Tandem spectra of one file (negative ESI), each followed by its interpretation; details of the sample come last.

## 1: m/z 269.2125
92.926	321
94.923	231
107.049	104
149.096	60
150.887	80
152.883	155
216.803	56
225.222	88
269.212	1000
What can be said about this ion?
Tentative composition C16H29O3-. This spectrum alone may not be enough to confirm it. The spectrum may be mixed. RT = 18.6 min Energy setting: 25.

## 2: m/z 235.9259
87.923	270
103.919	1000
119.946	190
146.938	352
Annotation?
Reads as inorganic or metal-containing ion. Confidence 0.65. RT = 18.6 min Energy setting: 25.

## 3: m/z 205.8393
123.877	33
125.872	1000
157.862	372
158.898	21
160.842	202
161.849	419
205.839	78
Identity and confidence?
Reads as inorganic or metal-containing ion. Confidence 0.80. RT = 18.6 min Energy setting: 25.

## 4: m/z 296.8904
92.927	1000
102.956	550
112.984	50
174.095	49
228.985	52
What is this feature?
Likely salt cluster ion: C3H3O6Cl2Na4-. A better scan would help confirm this. Confidence 0.93. RT = 18.6 min Energy setting: 25.

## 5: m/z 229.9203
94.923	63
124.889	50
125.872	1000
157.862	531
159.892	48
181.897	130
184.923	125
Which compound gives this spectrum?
Reads as inorganic or metal-containing ion. Confidence 0.80. RT = 18.6 min Energy setting: 25.

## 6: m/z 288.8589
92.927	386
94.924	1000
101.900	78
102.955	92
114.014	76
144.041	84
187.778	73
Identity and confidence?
Reads as inorganic or metal-containing ion. Confidence 0.80. RT = 18.6 min Energy setting: 25.

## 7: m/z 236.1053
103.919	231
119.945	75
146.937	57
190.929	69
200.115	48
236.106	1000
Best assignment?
Reads as inorganic or metal-containing ion. A better scan would help confirm this. Confidence 0.78. The spectrum may be mixed. RT = 18.6 min Energy setting: 25.

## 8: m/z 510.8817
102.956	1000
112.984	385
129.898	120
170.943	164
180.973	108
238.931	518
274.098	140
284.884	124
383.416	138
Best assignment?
Reads as inorganic or metal-containing ion. Confidence 0.80. RT = 18.6 min Energy setting: 25.

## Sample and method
Organism or sample type: Homo sapiens
Mass spectrometer: Thermo Q Exactive Orbitrap
Strain: RCC4
Extract: methanol-chloroform lipid extraction
Method: negative ion mode
Genotype: STBD1 knockdown (shSTBD1)
Material: renal cancer cells
Medium: DMEM with 10% fetal bovine serum
Data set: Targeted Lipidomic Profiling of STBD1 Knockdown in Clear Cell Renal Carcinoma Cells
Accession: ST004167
